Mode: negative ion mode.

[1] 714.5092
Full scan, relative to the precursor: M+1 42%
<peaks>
mz 279.2332 abund 100.0 [C18H31O2-]
mz 714.5107 abund 29.5 [precursor]
mz 301.2087 abund 28.9
mz 255.2318 abund 28.2 [C16H31O2-]
mz 519.9999 abund 14.4
mz 144.8983 abund 13.7
mz 290.9186 abund 12.6
mz 123.9245 abund 12.2
</peaks>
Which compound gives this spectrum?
Tentatively the lipid PE 34:2 (C39H74NO8P, [M-H]-). Confidence 0.70. tR 18.4 min. Energy setting: 25.

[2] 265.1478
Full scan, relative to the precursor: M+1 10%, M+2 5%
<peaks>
mz 265.1476 abund 100.0 [precursor]
mz 96.9591 abund 5.6 [HO4S-]
mz 180.0327 abund 1.6
mz 162.8380 abund 0.7
mz 164.8351 abund 0.7
mz 184.9547 abund 0.6
</peaks>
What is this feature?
Likely Dodecyl sulfate, CCCCCCCCCCCCOS(=O)(=O)O or a close isomer (C12H26O4S, [M-H]-). This scan alone may not settle the call. Confidence 0.79. tR 18.4 min. Energy setting: 25.
Possible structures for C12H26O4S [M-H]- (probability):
  Dodecyl sulfate, CCCCCCCCCCCCOS(=O)(=O)O 0.79
  something else 0.21

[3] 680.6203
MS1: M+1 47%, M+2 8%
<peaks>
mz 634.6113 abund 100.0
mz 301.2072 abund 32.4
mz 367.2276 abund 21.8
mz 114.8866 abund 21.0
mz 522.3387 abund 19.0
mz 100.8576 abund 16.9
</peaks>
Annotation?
Ion formula probably C42H82NO5-. tR 18.4 min. Energy setting: 25.

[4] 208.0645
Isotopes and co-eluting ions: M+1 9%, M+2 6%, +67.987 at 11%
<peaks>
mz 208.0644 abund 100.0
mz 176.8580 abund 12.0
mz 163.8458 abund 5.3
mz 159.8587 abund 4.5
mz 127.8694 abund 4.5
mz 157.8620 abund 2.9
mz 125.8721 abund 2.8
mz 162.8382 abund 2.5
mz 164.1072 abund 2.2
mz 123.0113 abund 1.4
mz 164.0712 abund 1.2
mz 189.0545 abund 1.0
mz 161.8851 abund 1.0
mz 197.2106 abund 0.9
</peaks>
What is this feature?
Reads as inorganic or metal-containing ion. Confidence 0.80. tR 18.4 min. Energy setting: 25.

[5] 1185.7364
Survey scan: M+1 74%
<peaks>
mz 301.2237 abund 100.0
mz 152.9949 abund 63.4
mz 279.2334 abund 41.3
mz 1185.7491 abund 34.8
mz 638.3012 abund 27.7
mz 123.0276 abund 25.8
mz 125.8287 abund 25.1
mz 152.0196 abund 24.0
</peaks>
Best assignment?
Ion formula probably C63H111O16P2-. This scan alone may not settle the call. tR 18.4 min. Energy setting: 25.

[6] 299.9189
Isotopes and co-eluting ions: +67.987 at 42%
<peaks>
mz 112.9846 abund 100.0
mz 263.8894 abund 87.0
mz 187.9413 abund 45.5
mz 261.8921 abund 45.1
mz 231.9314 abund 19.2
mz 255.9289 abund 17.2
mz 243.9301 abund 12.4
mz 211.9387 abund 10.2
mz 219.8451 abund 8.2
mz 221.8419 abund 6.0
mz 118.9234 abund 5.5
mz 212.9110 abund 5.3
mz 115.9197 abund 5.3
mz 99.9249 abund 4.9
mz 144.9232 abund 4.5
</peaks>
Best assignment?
Reads as inorganic or metal-containing ion. Confidence 0.80. tR 18.4 min. Energy setting: 25.

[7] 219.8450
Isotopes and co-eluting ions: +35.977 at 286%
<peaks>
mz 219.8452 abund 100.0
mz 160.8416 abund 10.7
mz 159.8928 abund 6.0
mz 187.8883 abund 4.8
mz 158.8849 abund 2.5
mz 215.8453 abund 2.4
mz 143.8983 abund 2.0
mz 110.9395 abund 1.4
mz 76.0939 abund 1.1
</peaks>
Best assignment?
Reads as inorganic or metal-containing ion. Confidence 0.80. tR 18.4 min. Energy setting: 25.

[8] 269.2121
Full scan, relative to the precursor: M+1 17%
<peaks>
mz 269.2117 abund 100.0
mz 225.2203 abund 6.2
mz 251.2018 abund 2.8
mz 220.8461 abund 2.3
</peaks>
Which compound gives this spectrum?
Ion formula probably C16H29O3-. tR 18.4 min. Energy setting: 25.

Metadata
Instrument: Thermo Q Exactive Plus Orbitrap
Run type: pooled QC
Method: negative mode, reversed phase C18
Sample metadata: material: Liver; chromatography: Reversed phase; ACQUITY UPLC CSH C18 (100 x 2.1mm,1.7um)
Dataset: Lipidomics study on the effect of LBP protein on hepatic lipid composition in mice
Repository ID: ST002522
